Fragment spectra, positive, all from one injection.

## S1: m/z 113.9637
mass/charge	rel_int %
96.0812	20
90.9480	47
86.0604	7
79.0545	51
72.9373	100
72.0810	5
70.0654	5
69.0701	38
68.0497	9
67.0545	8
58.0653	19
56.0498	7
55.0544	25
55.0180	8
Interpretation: Likely iron adduct ion: FeC2H4NO+. This scan alone may not settle the call. Eluted at 348 s.

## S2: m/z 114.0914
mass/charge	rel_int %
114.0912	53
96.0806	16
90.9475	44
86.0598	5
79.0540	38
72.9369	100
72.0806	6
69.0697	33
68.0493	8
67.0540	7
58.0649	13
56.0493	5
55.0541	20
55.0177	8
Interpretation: Likely formula C6H11NO ([M+H]+, ion C6H12NO+). Eluted at 347 s.

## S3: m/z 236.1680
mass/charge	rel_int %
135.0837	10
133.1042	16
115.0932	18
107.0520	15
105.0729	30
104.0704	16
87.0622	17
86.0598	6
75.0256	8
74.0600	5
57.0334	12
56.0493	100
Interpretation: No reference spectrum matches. Ranked ion formulas (unconfirmed): C11H26NO2S+ (score 0.81, explains 83%). Top candidate: [M+H]+ of C11H25NO2S. Assuming C11H26NO2S+: peaks explained: 135.0837 C6H15OS+, 133.1042 C7H17S+, 107.0520 C4H11OS+, 105.0729 C5H13S+, 104.0704 C4H10NO2+, 86.0598 C4H8NO+, 75.0256 C3H7S+, 74.0600 C3H8NO+, 57.0334 C3H5O+, 56.0493 C3H6N+. Eluted at 348 s.

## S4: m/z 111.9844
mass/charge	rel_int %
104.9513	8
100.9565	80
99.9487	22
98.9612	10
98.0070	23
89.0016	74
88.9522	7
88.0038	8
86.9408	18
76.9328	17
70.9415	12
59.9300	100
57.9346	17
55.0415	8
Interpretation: Reads as inorganic or metal-containing ion. Eluted at 360 s.

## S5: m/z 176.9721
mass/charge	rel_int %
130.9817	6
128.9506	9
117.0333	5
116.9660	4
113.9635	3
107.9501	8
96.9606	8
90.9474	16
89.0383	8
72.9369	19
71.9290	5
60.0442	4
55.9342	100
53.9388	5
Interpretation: Reads as inorganic or metal-containing ion. Eluted at 359 s.

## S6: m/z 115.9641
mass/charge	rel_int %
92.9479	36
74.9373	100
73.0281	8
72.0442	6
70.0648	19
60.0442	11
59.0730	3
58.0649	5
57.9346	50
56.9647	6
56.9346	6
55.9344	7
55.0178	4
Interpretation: Likely nickel adduct ion: NiC2H4NO+. Eluted at 357 s.

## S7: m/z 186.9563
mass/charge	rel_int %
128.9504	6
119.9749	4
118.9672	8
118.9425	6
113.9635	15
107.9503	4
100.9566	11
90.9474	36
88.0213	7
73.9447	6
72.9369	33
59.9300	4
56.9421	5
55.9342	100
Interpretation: Reads as inorganic or metal-containing ion. Eluted at 352 s.

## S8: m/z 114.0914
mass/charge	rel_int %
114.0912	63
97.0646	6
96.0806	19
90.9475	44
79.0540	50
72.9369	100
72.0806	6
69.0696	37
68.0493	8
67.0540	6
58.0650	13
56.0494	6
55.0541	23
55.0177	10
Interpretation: Likely formula C6H11NO ([M+H]+, ion C6H12NO+). Eluted at 354 s.

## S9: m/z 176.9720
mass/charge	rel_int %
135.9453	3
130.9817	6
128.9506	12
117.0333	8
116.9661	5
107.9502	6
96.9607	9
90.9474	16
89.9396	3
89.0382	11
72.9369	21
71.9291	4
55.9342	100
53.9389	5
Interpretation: Reads as inorganic or metal-containing ion. Eluted at 349 s.

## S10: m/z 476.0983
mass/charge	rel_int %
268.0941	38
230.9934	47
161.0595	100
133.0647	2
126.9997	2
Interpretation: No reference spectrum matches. Ranked ion formulas (unconfirmed): C20H23NNaO9S+ (score 0.10, explains 100%). Eluted at 351 s.

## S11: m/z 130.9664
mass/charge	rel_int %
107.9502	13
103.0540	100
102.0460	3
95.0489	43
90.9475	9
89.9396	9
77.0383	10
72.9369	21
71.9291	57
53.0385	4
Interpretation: Reads as inorganic or metal-containing ion. This scan alone may not settle the call. Eluted at 354 s.

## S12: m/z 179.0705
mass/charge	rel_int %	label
179.0697	8	C10H11O3+ precursor
164.0463	9
161.0594	17	C10H9O2+ (H2O lost)
137.0595	42	C8H9O2+ (C2H2O lost)
133.0646	74	C9H9O+ (CH2O2 lost)
128.9504	14
118.0410	16	C8H6O+•
105.0696	14	C8H9+ (C2H2O3 lost)
103.0540	11	C8H7+ (C2H4O3 lost)
96.9607	10
95.0491	8	C6H7O+ (C4H4O2 lost)
91.0539	15	C7H7+ (C3H4O3 lost)
79.0539	21	C6H7+
55.9342	100
Interpretation: Ion formula C10H11O3+; adduct and structure open. This scan alone may not settle the call. Eluted at 350 s.

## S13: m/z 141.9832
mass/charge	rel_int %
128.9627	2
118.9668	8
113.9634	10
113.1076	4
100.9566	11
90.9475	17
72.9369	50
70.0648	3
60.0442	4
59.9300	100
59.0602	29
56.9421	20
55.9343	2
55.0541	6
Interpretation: Reads as inorganic or metal-containing ion. Eluted at 347 s.

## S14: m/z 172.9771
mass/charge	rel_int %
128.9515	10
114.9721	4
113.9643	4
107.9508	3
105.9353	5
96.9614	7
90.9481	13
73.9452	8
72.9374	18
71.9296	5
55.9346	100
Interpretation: Reads as inorganic or metal-containing ion. Eluted at 346 s.

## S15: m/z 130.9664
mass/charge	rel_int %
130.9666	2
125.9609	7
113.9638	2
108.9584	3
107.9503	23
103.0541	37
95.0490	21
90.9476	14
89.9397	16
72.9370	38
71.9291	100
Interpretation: Reads as inorganic or metal-containing ion. Eluted at 359 s.

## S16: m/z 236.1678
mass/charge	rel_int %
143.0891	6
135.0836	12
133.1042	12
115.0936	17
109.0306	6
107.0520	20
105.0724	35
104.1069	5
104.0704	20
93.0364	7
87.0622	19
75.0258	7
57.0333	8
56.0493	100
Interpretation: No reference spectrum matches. No confident formula. By mass alone: 104.1069 C5H14NO+, 104.0704 C4H10NO2+. Eluted at 357 s.

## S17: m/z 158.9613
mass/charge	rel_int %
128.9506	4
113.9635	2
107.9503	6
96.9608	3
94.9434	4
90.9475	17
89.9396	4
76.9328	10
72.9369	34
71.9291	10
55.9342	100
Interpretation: Reads as inorganic or metal-containing ion. Eluted at 358 s.

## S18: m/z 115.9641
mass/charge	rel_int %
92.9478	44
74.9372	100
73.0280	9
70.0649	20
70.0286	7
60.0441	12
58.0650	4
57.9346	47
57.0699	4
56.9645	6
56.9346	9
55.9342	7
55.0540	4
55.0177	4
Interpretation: Likely nickel adduct ion: NiC2H4NO+. Eluted at 351 s.

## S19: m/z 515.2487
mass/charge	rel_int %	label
209.1538	100	C13H21O2+
191.1431	65	C13H19O+
165.1275	27	C11H17O+
161.0597	12	C10H9O2+
151.1118	11	C10H15O+
149.1322	14	C11H17+
137.0961	44	C9H13O+
135.0801	8	C9H11O+
133.1011	70	C10H13+
127.0388	25	C6H7O3+
107.0854	12	C8H11+
103.0388	14	C4H7O3+
97.0283	8	C5H5O2+
85.0282	23	C4H5O2+
Interpretation: Likely formula C25H38O11 ([M+H]+, ion C25H39O11+). Eluted at 349 s.
Ranked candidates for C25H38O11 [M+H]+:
- CC1=CC(=O)CC(C)(C)C1C=CC(C)OC1OC(COC(=O)CC(C)(O)CC(=O)O)C(O)C(O)C1O (in silico) 0.09
- CC1=CC(=O)CC(C)(C)C1C=CC(C)OC1OC(CO)C(O)C(OC(=O)CC(C)(O)CC(=O)O)C1O (in silico) 0.07
- not listed 0.84

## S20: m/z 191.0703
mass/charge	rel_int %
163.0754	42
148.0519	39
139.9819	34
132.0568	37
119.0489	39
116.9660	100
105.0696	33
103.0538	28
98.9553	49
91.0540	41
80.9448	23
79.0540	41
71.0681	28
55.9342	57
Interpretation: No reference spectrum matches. No confident formula. Neutral losses: CO to 163.0754, C3H2O3 to 105.0696. By mass alone: 105.0696 C8H9+, 103.0538 C8H7+, 91.0540 C7H7+, 79.0540 C6H7+. Eluted at 359 s.

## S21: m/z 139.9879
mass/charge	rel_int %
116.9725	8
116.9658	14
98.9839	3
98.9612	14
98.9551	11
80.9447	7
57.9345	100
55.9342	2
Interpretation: Reads as inorganic or metal-containing ion. Eluted at 359 s.

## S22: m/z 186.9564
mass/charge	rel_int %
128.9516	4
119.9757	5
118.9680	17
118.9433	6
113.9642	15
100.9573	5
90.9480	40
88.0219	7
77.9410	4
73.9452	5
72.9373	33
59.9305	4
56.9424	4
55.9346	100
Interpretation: Reads as inorganic or metal-containing ion. Eluted at 359 s.

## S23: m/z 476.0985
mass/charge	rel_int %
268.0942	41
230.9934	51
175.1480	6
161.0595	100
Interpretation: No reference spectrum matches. Ranked ion formulas (unconfirmed): C20H23NNaO9S+ (score 0.10, explains 95%). Eluted at 349 s.

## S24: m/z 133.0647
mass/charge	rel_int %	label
133.0647	32	C9H9O+ precursor
118.0412	77	C8H6O+•
117.9594	14
105.0696	31	C8H9+ (CO lost)
103.0540	53	C8H7+ (CH2O lost)
95.0489	82	C6H7O+ (C3H2 lost)
92.0255	11	C6H4O+•
91.0539	18	C7H7+ (C2H2O lost)
90.0461	100	C7H6+•
89.0384	24	C7H5+ (C2H4O lost)
89.0016	10
79.0540	80	C6H7+ (C3H2O lost)
77.0383	17	C6H5+ (C3H4O lost)
66.0461	12
Interpretation: Ion formula C9H9O+; adduct and structure open. This scan alone may not settle the call. Eluted at 351 s.

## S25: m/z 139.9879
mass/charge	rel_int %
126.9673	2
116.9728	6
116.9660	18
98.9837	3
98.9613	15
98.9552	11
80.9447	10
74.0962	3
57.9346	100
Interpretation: Reads as inorganic or metal-containing ion. Eluted at 349 s.

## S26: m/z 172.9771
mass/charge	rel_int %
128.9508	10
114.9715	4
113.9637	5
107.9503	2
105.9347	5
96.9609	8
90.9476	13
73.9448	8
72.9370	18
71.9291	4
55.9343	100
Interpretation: Reads as inorganic or metal-containing ion. Eluted at 351 s.

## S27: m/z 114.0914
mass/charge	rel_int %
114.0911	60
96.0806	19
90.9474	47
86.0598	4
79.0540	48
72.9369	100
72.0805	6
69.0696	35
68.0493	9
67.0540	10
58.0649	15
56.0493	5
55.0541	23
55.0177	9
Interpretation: Likely formula C6H11NO ([M+H]+, ion C6H12NO+). Eluted at 359 s.

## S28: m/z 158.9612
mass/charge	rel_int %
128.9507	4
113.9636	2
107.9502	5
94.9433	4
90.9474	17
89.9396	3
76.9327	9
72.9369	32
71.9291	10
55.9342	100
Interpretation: Reads as inorganic or metal-containing ion. Eluted at 350 s.

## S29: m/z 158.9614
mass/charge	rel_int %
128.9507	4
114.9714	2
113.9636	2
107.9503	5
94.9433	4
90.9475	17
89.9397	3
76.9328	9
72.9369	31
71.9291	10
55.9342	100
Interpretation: Reads as inorganic or metal-containing ion. Eluted at 345 s.

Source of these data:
Source: Piper
Mass spectrometer: Orbitrap ID-X
Preparation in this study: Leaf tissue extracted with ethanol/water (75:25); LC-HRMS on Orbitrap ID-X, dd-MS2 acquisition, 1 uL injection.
Sample metadata: material: leaf; extract: ethanol/water 75:25; method: LC-HRMS Orbitrap ID-X, dd-MS2, 1 uL injection
Data set: Piper Plants LC-HRMS Screening
